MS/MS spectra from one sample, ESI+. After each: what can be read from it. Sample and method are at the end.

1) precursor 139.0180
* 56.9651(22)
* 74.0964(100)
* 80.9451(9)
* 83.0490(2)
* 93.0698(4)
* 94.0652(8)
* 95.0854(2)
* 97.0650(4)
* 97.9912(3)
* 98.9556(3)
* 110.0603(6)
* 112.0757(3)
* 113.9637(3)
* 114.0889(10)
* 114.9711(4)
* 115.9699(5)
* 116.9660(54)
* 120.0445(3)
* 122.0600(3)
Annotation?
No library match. No formula scored well. tR 2.7 min.

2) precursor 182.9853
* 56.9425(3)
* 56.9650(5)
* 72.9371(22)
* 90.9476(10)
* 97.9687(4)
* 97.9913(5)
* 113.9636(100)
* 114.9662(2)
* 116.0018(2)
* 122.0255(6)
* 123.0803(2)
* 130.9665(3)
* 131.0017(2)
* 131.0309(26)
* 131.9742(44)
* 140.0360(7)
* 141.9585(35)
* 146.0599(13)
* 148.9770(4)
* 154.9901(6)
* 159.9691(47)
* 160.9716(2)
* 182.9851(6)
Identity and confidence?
Reads as inorganic or metal-containing ion. tR 2.7 min.

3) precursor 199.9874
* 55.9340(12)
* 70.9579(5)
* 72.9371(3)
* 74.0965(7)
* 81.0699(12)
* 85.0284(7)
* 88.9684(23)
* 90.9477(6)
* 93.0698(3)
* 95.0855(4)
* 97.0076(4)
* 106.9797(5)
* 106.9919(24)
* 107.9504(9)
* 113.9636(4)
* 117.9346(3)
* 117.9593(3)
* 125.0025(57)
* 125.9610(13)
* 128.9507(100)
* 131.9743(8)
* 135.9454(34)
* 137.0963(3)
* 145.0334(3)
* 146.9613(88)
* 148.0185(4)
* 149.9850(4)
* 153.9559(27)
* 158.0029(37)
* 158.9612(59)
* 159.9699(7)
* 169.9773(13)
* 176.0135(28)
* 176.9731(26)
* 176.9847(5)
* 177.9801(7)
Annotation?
Likely iron adduct ion: FeC5H8N2O3+. tR 2.7 min.

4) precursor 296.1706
* 57.0702(3)
* 71.0856(2)
* 81.0699(3)
* 88.0216(15)
* 95.0855(3)
* 109.1012(2)
* 121.1012(2)
* 162.0406(100) C5H8NO5+ (C7H18O2 lost)
* 163.0440(7)
* 164.0363(8)
* 232.9281(4)
* 250.9386(3)
* 256.2635(14)
* 279.2320(4)
Which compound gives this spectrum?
Best ion formula, uncertain: C12H26NO7+. This spectrum alone may not be enough to confirm it. tR 2.8 min.

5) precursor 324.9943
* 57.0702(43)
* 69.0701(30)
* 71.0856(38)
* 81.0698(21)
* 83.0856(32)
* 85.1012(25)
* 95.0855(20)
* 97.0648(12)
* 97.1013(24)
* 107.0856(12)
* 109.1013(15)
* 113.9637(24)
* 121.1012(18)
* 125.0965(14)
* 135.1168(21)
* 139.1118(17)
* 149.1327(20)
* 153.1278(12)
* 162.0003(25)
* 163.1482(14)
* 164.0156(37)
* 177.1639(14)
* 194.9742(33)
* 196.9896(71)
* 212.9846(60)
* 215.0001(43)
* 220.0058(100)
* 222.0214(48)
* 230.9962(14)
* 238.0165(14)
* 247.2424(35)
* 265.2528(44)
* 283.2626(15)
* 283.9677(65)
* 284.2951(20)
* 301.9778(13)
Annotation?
Likely iron adduct ion: FeC11H13N2O4S+. tR 2.8 min.

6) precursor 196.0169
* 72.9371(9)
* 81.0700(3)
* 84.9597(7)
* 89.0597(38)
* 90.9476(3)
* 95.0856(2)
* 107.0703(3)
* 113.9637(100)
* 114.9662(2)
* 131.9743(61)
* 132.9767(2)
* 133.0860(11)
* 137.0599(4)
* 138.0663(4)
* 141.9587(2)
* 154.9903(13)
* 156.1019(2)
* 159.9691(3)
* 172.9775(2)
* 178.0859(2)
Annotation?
Likely iron adduct ion: FeC6H10N3O+. tR 2.8 min.

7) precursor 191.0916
* 57.0338(96) C3H5O+ (C5H10O4 lost)
* 58.0372(3)
* 59.0494(4) C3H7O+ (C5H8O4 lost)
* 75.0441(100) C3H7O2+ (C5H8O3 lost)
* 76.0474(3)
* 83.0491(2)
* 87.0441(10) C4H7O2+ (C4H8O3 lost)
* 101.0598(3)
* 105.9629(2)
* 116.9662(9)
* 117.0546(3)
* 128.0191(6)
* 130.0652(4)
* 131.0703(20) C6H11O3+ (C2H4O2 lost)
* 138.9861(3)
* 139.9822(20)
* 140.0298(5)
* 148.9769(2)
* 149.0233(10)
* 149.0808(5) C6H13O4+ (C2H2O lost)
* 150.0141(3)
* 154.9693(4)
* 166.9813(4)
* 166.9859(3)
* 167.9769(54)
* 168.0246(8)
* 168.9777(5)
* 173.0690(3)
* 191.0908(6) precursor
Which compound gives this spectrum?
C8H15O5+; most likely C8H14O5 as [M+H]+. No structure assigned. tR 2.8 min.

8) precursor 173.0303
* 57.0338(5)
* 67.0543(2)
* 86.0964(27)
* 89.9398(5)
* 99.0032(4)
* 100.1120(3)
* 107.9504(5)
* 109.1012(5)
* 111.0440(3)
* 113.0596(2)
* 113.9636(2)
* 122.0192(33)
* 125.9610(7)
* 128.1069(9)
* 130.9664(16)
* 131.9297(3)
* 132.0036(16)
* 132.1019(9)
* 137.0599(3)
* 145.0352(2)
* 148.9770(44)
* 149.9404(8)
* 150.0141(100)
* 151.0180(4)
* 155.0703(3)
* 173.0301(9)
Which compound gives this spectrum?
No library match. No formula scored well. tR 2.8 min.

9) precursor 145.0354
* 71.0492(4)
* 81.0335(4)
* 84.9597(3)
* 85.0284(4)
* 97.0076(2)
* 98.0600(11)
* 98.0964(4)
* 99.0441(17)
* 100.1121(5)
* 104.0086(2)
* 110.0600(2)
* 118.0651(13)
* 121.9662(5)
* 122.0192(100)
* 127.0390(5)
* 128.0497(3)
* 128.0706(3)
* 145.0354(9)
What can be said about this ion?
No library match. No formula scored well. By mass alone: 99.0441 C5H7O2+. tR 2.8 min.

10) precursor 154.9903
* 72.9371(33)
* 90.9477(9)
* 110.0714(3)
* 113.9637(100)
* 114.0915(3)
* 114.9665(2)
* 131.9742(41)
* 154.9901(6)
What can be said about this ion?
Reads as inorganic or metal-containing ion. tR 2.8 min.

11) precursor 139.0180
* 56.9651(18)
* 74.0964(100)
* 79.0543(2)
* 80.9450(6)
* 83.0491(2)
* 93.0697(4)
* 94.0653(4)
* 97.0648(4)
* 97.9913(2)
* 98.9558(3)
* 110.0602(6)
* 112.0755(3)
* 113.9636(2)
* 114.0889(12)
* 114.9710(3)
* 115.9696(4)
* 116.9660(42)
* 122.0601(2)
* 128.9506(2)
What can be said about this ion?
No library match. No formula scored well. tR 2.8 min.

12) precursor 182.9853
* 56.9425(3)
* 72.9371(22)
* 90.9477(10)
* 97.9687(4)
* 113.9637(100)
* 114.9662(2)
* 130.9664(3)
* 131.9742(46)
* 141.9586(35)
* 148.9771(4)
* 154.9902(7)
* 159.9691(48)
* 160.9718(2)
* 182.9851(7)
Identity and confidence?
Reads as inorganic or metal-containing ion. tR 2.8 min.

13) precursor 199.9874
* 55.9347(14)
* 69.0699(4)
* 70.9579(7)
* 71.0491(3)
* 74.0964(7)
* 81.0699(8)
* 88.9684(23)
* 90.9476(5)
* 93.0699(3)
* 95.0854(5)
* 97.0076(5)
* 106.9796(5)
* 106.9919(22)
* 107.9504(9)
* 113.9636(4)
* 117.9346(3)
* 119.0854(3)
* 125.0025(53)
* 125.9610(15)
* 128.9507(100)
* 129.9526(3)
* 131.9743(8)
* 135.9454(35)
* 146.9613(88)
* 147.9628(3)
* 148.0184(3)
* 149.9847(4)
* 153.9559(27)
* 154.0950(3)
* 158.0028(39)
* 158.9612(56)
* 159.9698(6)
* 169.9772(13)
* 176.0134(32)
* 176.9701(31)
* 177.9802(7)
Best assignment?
Likely iron adduct ion: FeC5H8N2O3+. tR 2.8 min.

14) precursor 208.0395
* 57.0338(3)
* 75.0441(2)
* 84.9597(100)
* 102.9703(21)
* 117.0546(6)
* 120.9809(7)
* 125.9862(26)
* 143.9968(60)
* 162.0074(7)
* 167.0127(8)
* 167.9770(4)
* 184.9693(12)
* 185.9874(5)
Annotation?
Likely calcium adduct ion: CaC7H10N3O2+. tR 2.9 min.

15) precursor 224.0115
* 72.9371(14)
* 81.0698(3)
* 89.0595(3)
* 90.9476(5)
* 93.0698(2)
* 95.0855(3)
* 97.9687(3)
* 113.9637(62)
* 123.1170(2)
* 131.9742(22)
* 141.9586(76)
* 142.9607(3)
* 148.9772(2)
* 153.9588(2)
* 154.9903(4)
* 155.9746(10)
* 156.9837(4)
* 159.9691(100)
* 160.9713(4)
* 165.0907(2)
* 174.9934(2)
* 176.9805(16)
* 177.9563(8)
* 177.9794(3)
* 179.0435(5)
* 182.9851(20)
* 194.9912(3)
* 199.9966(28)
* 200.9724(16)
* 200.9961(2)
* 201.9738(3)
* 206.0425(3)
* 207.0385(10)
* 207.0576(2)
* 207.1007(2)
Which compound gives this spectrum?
Reads as inorganic or metal-containing ion. tR 2.9 min.

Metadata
Organism: Baboon
Acquired on: Q Exactive
Study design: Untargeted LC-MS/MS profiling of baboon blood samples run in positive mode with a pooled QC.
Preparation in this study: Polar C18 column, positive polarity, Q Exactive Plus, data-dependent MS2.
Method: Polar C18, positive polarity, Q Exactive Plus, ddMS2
Material: blood
Dataset: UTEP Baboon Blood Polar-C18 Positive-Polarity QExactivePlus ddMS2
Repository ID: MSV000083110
